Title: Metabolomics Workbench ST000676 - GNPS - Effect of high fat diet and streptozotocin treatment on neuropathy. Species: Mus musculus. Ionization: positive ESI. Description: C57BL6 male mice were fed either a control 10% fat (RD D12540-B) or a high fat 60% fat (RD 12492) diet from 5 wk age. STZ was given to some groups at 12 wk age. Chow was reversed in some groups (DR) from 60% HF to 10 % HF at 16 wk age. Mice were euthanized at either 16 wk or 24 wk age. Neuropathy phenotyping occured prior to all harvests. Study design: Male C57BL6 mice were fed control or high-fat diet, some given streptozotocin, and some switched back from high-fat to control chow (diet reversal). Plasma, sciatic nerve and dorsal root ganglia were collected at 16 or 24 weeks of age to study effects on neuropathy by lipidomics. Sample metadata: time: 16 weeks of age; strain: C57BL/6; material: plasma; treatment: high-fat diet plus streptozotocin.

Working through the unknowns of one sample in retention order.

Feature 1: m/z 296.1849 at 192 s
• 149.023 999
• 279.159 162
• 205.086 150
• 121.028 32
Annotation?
Tentatively Dibutyl phthalate, CCCCOC(=O)c1ccccc1C(=O)OCCCC or a related isomer (C16H22O4, [M+NH4]+).
Fragment ions: m/z 149.023 C8H5O3+; m/z 279.159 C16H23O4+ (loss of NH3)
Chance of each structure for C16H22O4 [M+NH4]+: Dibutyl phthalate, CCCCOC(=O)c1ccccc1C(=O)OCCCC, p=0.53; Diisobutyl phthalate, CC(C)COC(=O)c1ccccc1C(=O)OCC(C)C, p=0.03; none of these, p=0.44

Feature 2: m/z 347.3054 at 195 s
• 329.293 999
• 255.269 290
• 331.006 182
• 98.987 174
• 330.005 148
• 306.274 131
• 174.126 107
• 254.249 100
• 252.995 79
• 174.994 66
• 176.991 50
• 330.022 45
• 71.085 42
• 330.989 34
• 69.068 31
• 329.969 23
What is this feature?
Ranked ion formulas (unconfirmed): C22H39N2O+, score 0.93. Top candidate: [M+H]+ of C22H38N2O. Under C22H39N2O+: fragments: 329.293 C22H37N2+, 255.269 C17H35O+, 254.249 C16H32NO+, 71.085 C5H11+. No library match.

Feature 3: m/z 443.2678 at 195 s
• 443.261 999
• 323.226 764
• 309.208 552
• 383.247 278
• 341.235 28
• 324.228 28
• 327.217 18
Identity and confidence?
Neutral losses: C2H4O2 to 383.247. Ranked ion formulas (unconfirmed): C20H45O6P2+, score 0.18. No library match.

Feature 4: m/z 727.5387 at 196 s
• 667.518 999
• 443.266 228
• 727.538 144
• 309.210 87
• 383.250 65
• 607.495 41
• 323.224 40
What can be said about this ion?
Neutral losses: C2H4O2 to 667.518. Ranked ion formulas (unconfirmed): C40H76N2O7P+, score 0.12. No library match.

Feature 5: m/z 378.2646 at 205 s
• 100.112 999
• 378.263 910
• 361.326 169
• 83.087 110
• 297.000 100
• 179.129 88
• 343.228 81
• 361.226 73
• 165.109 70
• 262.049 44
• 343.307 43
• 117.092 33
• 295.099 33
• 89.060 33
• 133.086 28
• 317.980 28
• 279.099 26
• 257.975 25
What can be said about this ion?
Ion formula probably C22H36NO4+.
Fragment ions: m/z 83.087 C6H11+; m/z 100.112 C6H14N+; m/z 179.129 C8H19O4+; m/z 343.228 C22H31O3+ (loss of H2O + NH3); m/z 378.263 precursor
Chance of each structure for C22H35NO4 [M+H]+: CCCCCCCCOC(=O)c1ccccc1C(=O)OCCN(CC)CC, p=0.16; none of these, p=0.84

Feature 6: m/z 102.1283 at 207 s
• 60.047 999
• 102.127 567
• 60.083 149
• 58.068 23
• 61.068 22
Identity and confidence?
Ion formula probably C6H16N+.

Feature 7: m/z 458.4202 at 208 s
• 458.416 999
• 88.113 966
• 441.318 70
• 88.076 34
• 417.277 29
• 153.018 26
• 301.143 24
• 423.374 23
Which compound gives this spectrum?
Fragments with one fitting formula: 88.113 C5H14N+. Ranked ion formulas (unconfirmed): C27H56NO4+, score 0.81. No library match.

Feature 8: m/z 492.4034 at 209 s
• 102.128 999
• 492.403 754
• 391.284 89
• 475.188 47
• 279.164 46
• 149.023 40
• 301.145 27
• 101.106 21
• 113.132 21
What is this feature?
Ion formula probably C30H54NO4+.
Fragment ions: m/z 391.284 C24H39O4+; m/z 492.403 precursor

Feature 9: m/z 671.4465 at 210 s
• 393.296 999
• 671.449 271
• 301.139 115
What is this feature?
Ion formula probably C38H64NaO8+.
Fragment ions: m/z 301.139 C16H22NaO4+; m/z 393.296 C22H42NaO4+; m/z 671.449 precursor

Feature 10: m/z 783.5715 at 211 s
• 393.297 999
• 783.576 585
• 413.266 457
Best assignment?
C46H80NaO8+; most likely C46H80O8 as [M+Na]+. No structure assigned. A better scan would help confirm this.
Fragment ions: m/z 393.297 C22H42NaO4+; m/z 783.576 precursor

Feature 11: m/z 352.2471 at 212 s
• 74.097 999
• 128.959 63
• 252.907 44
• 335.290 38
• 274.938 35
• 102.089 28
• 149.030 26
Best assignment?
Ion formula C20H34NO4+; adduct and structure open. A better scan would help confirm this.
Fragment ions: m/z 74.097 C4H12N+

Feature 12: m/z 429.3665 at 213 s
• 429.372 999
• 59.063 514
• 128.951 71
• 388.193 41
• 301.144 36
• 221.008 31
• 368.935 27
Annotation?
Ion formula probably C24H49N2O4+. This ion alone may not settle the call.

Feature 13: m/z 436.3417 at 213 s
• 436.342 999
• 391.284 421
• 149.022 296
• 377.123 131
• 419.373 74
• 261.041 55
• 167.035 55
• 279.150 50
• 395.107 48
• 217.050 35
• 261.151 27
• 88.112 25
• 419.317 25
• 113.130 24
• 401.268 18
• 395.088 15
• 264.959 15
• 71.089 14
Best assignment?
Ion formula probably C26H46NO4+. A better scan would help confirm this.
Fragment ions: m/z 149.022 C8H5O3+; m/z 167.035 C8H7O4+; m/z 391.284 C24H39O4+ (loss of C2H7N); m/z 419.317 C26H43O4+ (loss of NH3); m/z 436.342 precursor
Chance of each structure for C26H42O4 [M+NH4]+: Dinonyl phthalate, CCCCCCCCCOC(=O)c1ccccc1C(=O)OCCCCCCCCC, p=0.08; 2-octadecoxycarbonylbenzoic acid, CCCCCCCCCCCCCCCCCCOC(=O)c1ccccc1C(=O)O, p=0.06; Octyl decyl phthalate, CCCCCCCCCCOC(=O)c1ccccc1C(=O)OCCCCCCCC, p=0.04; none of these, p=0.82

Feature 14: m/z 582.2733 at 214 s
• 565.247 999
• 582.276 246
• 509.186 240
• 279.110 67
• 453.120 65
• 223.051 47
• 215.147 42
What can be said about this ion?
Ion formula probably C29H46NO7P2+.
Fragment ions: m/z 453.120 C21H27O7P2+; m/z 509.186 C25H35O7P2+ (loss of C4H11N); m/z 565.247 C29H43O7P2+ (loss of NH3); m/z 582.276 precursor

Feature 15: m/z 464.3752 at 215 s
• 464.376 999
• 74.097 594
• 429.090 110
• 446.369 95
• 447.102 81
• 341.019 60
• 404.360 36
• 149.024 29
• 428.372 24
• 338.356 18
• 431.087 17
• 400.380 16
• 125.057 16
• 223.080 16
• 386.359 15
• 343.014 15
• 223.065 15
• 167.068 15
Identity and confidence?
Ion formula probably C28H50NO4+. A better scan would help confirm this.
Fragment ions: m/z 74.097 C4H12N+; m/z 149.024 C8H5O3+; m/z 464.376 precursor

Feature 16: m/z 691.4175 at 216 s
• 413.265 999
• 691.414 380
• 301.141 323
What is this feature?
Ion formula C40H60NaO8+; adduct and structure open. A better scan would help confirm this.
Fragment ions: m/z 301.141 C16H22NaO4+; m/z 413.265 C24H38NaO4+; m/z 691.414 precursor

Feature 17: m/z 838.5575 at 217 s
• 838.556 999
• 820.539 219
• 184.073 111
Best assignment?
Ion formula probably C46H81NO10P+. A better scan would help confirm this.

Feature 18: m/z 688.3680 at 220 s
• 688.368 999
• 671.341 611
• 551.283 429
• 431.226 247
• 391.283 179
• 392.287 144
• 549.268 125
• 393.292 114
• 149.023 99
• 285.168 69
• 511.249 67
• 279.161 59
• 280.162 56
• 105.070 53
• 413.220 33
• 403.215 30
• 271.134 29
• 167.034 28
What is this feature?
Neutral losses: NH3 to 671.341. Fragments with one fitting formula: 105.070 C8H9+. No formula scored well. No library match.

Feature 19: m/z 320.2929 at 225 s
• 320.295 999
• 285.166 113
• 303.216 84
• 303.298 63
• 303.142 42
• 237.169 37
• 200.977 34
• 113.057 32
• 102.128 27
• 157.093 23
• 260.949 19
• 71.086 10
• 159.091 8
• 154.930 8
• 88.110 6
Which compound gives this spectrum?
Fragments with one fitting formula: 102.128 C6H16N+, 71.086 C5H11+. No formula scored well. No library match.

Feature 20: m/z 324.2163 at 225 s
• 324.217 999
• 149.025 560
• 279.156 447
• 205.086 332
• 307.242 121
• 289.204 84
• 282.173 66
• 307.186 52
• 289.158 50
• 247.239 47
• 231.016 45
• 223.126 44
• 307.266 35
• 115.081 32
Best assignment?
Ion formula probably C18H30NO4+. A better scan would help confirm this.

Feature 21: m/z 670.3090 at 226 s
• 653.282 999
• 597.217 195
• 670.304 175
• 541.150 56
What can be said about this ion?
Neutral losses: NH3 to 653.282. Ranked ion formulas (unconfirmed): C36H45N3NaO8+, score 0.28; C36H43F3N3O6+, score 0.11. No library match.

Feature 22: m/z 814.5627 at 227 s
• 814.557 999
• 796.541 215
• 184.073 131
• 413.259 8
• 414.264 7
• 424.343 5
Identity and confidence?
Ion formula probably C44H81NO10P+.

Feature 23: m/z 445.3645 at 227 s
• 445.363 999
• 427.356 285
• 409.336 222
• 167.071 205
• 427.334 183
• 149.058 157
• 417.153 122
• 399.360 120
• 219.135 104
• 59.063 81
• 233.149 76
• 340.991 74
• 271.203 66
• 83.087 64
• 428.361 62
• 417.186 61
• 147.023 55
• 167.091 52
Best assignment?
Neutral losses: H2O to 427.356, CH2O2 to 399.360. No formula scored well. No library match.

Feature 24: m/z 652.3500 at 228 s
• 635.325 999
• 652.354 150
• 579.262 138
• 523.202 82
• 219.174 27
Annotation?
Ion formula probably C34H56NO7P2+.
Fragment ions: m/z 523.202 C26H37O7P2+; m/z 579.262 C30H45O7P2+ (loss of C4H11N); m/z 635.325 C34H53O7P2+ (loss of NH3); m/z 652.354 precursor

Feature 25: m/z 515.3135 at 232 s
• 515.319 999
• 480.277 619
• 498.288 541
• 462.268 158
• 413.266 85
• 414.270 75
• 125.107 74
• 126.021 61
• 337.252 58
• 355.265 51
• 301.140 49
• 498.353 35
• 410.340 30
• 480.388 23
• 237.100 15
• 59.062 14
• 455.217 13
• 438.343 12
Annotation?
Ion formula probably C26H47N2O6S+. Class: Steroids and steroid derivatives.
Fragment ions: m/z 125.107 C7H13N2+; m/z 301.140 C13H21N2O6+; m/z 462.268 C26H40NO4S+ (loss of 2 H2O + NH3); m/z 480.277 C26H42NO5S+ (loss of H2O + NH3); m/z 498.288 C26H44NO6S+ (loss of NH3); m/z 515.319 precursor
